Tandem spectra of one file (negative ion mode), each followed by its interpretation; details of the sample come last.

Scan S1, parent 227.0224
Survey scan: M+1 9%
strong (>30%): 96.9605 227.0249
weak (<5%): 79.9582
Ion C6H11O7S-, likely [M-H]- of C6H12O7S; structure open. Estimated probability 0.88. tR 0.9 min. CE 30.
Annotated peaks: m/z 96.9605 HO4S- | m/z 227.0249 precursor

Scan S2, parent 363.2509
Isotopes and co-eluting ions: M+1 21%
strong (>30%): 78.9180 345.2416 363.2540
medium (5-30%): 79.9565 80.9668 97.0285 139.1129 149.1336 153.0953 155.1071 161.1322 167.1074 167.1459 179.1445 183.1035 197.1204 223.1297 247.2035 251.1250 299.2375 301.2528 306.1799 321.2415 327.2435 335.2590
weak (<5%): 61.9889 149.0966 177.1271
Ion C22H35O4-, likely [M-H]- of C22H36O4; structure open. This scan alone may not settle the call. Estimated probability 0.72. tR 0.9 min. CE 30.
Annotated peaks: m/z 97.0285 C5H5O2- | m/z 139.1129 C9H15O- | m/z 149.1336 C11H17- | m/z 155.1071 C9H15O2- | m/z 161.1322 C12H17- | m/z 167.1074 C10H15O2- | m/z 177.1271 C12H17O- | m/z 179.1445 C12H19O- | m/z 183.1035 C10H15O3- | m/z 247.2035 C17H27O- | m/z 299.2375 C21H31O- (CH2O2 + H2O lost) | m/z 301.2528 C21H33O- (CH2O3 lost) | m/z 321.2415 C20H33O3- (C2H2O lost) | m/z 335.2590 C21H35O3- (CO lost) | m/z 345.2416 C22H33O3- (H2O lost) | m/z 363.2540 precursor

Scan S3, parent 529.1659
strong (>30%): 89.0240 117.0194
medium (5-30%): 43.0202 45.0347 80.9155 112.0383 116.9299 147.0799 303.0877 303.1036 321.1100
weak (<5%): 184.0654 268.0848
Fragments with one fitting formula: 89.0240 C3H5O3-, 45.0347 C2H5O-, 43.0202 C2H3O-. Ranked ion formulas (unconfirmed): C22H29N2O13- (84% of fragment height). tR 0.9 min. CE 30.

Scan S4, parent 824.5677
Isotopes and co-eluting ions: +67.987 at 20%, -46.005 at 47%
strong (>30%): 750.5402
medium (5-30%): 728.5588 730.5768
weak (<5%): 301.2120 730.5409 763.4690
Tentative composition C46H83NO9P-. Likely class: Glycerophospholipids. Estimated probability 0.82. tR 0.9 min. CE 30.
Annotated peaks: m/z 750.5402 C43H77NO7P- (C3H6O2 lost)

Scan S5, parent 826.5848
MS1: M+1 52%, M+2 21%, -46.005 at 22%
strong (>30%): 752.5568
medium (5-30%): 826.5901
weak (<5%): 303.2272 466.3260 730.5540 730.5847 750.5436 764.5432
Tentative composition C46H83NO9P-. What was isolated is the M+2 isotope of that ion. Estimated probability 0.77. tR 0.9 min. CE 30.

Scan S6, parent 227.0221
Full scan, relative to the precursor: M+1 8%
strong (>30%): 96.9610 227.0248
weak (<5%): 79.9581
Ion C6H11O7S-, likely [M-H]- of C6H12O7S; structure open. Estimated probability 0.88. tR 0.9 min. CE 30.
Annotated peaks: m/z 96.9610 HO4S- | m/z 227.0248 precursor

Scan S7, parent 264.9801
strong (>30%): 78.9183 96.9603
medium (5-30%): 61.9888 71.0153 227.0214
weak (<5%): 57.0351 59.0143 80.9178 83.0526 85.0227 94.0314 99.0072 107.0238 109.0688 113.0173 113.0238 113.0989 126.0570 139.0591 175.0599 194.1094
Reads as inorganic or metal-containing ion. Estimated probability 0.80. The spectrum may be mixed. tR 0.9 min. CE 30.

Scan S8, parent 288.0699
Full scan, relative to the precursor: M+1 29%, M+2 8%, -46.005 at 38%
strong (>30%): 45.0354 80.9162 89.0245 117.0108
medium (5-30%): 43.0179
Tentative composition C11H14NO8-. Another ion of the same compound would help confirm this. Much of the strong signal is not assigned to this ion. tR 0.9 min. CE 30.

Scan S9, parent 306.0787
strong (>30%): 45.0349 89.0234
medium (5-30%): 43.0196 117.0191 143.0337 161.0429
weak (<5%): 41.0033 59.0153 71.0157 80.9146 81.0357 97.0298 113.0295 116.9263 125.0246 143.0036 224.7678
Tentative composition C11H16NO9-. Estimated probability 0.50. tR 0.9 min. CE 30.
Annotated peaks: m/z 43.0196 C2H3O- | m/z 45.0349 C2H5O- | m/z 89.0234 C3H5O3- | m/z 97.0298 C5H5O2- | m/z 117.0191 C4H5O4- | m/z 143.0337 C6H7O4-

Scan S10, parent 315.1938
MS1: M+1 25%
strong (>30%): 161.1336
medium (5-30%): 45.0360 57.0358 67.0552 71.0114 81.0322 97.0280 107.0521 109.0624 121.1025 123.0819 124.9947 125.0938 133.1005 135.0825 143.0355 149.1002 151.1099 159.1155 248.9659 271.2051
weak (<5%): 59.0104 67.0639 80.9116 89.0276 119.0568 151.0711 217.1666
Tentative composition C20H27O3-. This scan alone may not settle the call. Estimated probability 0.85. tR 0.9 min. CE 30.
Annotated peaks: m/z 45.0360 C2H5O- | m/z 57.0358 C3H5O- | m/z 67.0552 C5H7- | m/z 97.0280 C5H5O2- | m/z 121.1025 C9H13- | m/z 123.0819 C8H11O- | m/z 133.1005 C10H13- | m/z 135.0825 C9H11O- | m/z 161.1336 C12H17- | m/z 271.2051 C19H27O- (CO2 lost)
Ranked candidates for C20H28O3 [M-H]-: 15-deoxy-PGJ2, CCCCCC=CC=C1C(=O)C=CC1CC=CCCCC(=O)O: 6% | 15-deoxy-Delta(12,14)-prostaglandin A2, CCCCCC=CC=C1C=CC(=O)C1CC=CCCCC(=O)O: 4% | other: 90%

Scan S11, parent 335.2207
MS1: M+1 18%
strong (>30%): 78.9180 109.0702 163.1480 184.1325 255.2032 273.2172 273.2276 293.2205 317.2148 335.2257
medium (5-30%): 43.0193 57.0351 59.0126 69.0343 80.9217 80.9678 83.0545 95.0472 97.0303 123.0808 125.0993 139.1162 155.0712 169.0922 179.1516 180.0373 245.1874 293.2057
Tentative composition C20H31O4-. Much of the strong signal is not assigned to this ion. tR 0.9 min. CE 30.

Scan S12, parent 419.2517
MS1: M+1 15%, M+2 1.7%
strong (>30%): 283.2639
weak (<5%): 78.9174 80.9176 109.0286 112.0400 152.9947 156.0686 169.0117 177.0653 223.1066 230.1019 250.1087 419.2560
Tentative composition C21H40O6P-. Estimated probability 0.67. tR 0.9 min. CE 30.
Annotated peaks: m/z 283.2639 C18H35O2- | m/z 419.2560 precursor
Ranked candidates for C21H41O6P [M-H]-: CPA(18:0/0:0), CCCCCCCCCCCCCCCCCC(=O)OCC1COP(=O)(O)O1: 46% | other: 54%

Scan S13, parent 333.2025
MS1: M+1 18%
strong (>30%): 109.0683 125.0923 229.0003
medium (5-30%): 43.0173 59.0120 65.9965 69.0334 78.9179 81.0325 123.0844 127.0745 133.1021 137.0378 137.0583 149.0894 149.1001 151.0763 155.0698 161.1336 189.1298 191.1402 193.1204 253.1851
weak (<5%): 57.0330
The ion is C20H29O4-. This scan alone may not settle the call. Much of the strong signal is not assigned to this ion. tR 1.0 min. CE 30.

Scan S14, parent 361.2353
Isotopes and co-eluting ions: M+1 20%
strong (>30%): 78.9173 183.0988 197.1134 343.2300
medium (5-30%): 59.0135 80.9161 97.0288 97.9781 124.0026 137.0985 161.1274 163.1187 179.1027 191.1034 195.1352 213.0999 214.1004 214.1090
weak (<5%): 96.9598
The ion is C22H33O4-. This scan alone may not settle the call. Much of the strong signal is not assigned to this ion. tR 1.0 min. CE 30.

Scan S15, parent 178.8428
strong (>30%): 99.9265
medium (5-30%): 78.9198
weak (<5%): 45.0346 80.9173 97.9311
Reads as inorganic or metal-containing ion. Estimated probability 0.80. tR 1.0 min. CE 30.

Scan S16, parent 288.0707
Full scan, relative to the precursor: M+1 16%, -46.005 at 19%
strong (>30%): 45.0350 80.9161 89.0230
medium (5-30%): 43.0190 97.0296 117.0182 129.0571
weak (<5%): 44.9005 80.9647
Fragments with one fitting formula: 89.0230 C3H5O3-, 45.0350 C2H5O-, 43.0190 C2H3O-. tR 1.0 min. CE 30.

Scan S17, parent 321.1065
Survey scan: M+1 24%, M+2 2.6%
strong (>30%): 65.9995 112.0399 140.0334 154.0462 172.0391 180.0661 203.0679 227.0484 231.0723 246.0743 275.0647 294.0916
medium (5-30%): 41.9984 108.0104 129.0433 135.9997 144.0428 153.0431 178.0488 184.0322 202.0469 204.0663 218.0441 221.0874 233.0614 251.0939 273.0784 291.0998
Losses from the precursor: C2H6O to 275.0647, C2H5NO2 to 246.0743. tR 1.0 min. CE 30.

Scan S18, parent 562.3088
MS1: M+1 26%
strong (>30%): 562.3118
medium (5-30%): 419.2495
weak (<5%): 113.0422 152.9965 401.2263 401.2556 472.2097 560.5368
Tentative composition C27H49NO9P-. This scan alone may not settle the call. tR 1.0 min. CE 30.

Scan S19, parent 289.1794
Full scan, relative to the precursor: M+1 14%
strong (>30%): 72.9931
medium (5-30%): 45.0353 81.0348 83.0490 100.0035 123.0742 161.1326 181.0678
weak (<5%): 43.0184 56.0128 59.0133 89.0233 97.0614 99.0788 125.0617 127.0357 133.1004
The ion is C18H25O3-. This scan alone may not settle the call. Estimated probability 0.94. tR 1.0 min. CE 30.
Annotated peaks: m/z 43.0184 C2H3O- | m/z 45.0353 C2H5O- | m/z 72.9931 C2HO3- | m/z 81.0348 C5H5O- | m/z 83.0490 C5H7O- | m/z 89.0233 C3H5O3- | m/z 133.1004 C10H13- | m/z 161.1326 C12H17-

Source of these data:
Mass spectrometer: ABI Sciex 6600 TripleTOF
Study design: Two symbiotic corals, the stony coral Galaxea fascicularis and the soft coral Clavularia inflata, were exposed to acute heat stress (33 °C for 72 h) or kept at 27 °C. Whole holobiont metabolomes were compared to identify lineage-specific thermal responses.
Method: HILIC, negative mode
Run type: pooled QC
Run details: chromatography: HILIC; ACQUITY UPLC BEH Amide (100 x 2.1mm,1.7um); material: Holobiont; sample source: holobiont
Title: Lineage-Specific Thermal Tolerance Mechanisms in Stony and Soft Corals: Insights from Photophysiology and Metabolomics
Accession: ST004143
